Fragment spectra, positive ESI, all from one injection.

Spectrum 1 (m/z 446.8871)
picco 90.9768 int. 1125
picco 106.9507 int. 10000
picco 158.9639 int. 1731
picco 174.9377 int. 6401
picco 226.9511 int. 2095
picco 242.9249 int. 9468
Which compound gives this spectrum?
Likely inorganic or metal-containing ion. Elutes at 1.8 min.

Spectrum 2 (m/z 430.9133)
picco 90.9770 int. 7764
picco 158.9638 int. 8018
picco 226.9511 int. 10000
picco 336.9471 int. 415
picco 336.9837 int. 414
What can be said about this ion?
Likely inorganic or metal-containing ion. Elutes at 1.8 min.

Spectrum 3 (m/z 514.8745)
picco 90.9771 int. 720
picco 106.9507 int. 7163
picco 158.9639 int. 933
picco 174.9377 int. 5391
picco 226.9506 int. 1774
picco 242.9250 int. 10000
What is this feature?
Likely inorganic or metal-containing ion. Elutes at 1.8 min.

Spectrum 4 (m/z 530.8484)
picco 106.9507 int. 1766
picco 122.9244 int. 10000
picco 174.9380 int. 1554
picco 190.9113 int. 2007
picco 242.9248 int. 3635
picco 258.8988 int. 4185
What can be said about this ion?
Likely inorganic or metal-containing ion. Elutes at 1.8 min.

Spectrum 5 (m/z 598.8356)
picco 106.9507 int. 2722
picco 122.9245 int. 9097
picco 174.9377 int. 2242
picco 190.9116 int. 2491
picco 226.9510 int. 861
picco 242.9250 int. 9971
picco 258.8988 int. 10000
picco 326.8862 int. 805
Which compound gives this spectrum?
Likely inorganic or metal-containing ion. Elutes at 1.8 min.

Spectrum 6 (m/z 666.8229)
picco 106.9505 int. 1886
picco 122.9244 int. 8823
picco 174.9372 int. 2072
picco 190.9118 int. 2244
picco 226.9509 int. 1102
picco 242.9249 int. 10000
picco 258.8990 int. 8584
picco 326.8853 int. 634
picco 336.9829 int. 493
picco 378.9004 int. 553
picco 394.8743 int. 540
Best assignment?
Likely inorganic or metal-containing ion. Elutes at 1.8 min.

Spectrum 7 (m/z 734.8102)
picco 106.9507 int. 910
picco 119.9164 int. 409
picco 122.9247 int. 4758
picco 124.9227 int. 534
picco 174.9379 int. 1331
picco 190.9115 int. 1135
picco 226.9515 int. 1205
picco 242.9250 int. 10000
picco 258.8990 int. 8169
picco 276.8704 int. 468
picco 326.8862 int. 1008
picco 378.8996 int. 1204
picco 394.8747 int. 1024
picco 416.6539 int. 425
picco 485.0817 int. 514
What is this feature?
Likely salt cluster ion: C10O10F15Na4K2+. Elutes at 1.8 min.

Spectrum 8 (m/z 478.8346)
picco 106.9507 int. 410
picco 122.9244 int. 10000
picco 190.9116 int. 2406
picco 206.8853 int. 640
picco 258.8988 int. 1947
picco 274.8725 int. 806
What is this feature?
Likely inorganic or metal-containing ion. Elutes at 1.8 min.

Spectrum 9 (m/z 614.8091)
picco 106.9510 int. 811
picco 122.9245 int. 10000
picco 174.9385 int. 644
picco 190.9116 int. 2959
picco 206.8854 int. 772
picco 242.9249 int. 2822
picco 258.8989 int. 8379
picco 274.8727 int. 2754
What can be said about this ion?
Likely inorganic or metal-containing ion. Elutes at 1.8 min.

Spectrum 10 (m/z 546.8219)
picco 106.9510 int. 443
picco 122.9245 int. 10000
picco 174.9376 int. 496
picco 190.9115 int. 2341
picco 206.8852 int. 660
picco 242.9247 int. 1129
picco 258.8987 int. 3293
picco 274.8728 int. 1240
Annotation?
Likely inorganic or metal-containing ion. Elutes at 1.8 min.

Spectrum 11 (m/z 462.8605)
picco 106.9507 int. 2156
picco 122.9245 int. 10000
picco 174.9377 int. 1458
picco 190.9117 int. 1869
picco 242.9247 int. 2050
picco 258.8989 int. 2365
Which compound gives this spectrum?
Likely inorganic or metal-containing ion. Elutes at 1.8 min.

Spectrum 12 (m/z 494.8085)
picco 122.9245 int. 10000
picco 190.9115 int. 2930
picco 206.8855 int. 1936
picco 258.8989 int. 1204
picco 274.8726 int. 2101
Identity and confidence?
Likely inorganic or metal-containing ion. Elutes at 1.8 min.

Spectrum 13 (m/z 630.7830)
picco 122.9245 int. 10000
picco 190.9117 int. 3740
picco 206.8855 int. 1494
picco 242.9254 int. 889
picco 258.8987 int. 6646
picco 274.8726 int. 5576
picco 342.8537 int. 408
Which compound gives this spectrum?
Likely inorganic or metal-containing ion. Elutes at 1.8 min.

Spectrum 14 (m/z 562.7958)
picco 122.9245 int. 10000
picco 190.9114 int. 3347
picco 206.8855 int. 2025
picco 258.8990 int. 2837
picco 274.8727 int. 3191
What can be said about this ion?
Likely inorganic or metal-containing ion. Elutes at 1.8 min.

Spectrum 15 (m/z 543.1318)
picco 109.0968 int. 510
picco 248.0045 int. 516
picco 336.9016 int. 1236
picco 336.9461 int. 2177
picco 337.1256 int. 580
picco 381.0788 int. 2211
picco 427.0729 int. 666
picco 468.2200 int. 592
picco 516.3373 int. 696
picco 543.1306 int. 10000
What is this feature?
Best ion formula, uncertain: C21H28NaO15+. This scan alone may not settle the call. Elutes at 1.8 min.

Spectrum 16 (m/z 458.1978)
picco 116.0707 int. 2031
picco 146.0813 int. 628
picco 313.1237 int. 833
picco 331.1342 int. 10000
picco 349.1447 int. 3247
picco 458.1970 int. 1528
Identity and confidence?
Ranked ion formulas (unconfirmed): C16H32N3O12+ 0.17. Small ions: 146.0813 C6H12NO3+, 116.0707 C5H10NO2+. Elutes at 1.9 min.

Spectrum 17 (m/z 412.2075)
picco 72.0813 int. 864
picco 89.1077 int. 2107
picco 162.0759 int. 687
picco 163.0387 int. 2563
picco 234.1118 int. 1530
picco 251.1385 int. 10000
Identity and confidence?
Ion C19H30N3O7+, likely [M+H]+ of C19H29N3O7; structure open. Elutes at 1.9 min.
Peak formulas, by exact mass: 72.0813: C4H10N+ | 89.1077: C4H13N2+ | 162.0759: C6H12NO4+ | 163.0387: C9H7O3+ | 234.1118: C13H16NO3+ | 251.1385: C13H19N2O3+

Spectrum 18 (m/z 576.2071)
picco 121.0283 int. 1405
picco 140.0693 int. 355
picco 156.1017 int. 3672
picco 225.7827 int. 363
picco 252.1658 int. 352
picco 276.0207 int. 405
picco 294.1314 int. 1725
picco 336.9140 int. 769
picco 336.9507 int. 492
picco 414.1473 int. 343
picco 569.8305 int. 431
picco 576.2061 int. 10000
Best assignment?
Best ion formula, uncertain: C28H34NO12+. Elutes at 2.0 min.
Peak formulas, by exact mass: 121.0283: C7H5O2+ | 156.1017: C8H14NO2+ | 576.2061: C28H34NO12+ (precursor)

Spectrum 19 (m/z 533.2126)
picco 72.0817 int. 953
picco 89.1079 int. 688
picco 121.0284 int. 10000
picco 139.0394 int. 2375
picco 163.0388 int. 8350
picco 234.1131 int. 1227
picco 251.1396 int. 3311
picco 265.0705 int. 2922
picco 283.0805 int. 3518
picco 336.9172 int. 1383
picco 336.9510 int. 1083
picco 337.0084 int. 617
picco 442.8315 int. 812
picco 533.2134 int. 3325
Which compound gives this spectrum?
Ion C26H33N2O10+, likely [M+H]+ of C26H32N2O10; structure open. This scan alone may not settle the call. Elutes at 2.1 min.
Peak formulas, by exact mass: 72.0817: C4H10N+ | 89.1079: C4H13N2+ | 121.0284: C7H5O2+ | 139.0394: C7H7O3+ | 163.0388: C9H7O3+ | 234.1131: C13H16NO3+ | 251.1396: C13H19N2O3+ | 265.0705: C13H13O6+ | 283.0805: C13H15O7+ | 533.2134: C26H33N2O10+ (precursor)

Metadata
Source: Capsicum annuum
Mass spectrometer: Orbitrap Fusion
Sample: setting: botanical garden, adult live plants; material: stem
Study: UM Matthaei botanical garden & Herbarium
Keywords: Plant peptides
MassIVE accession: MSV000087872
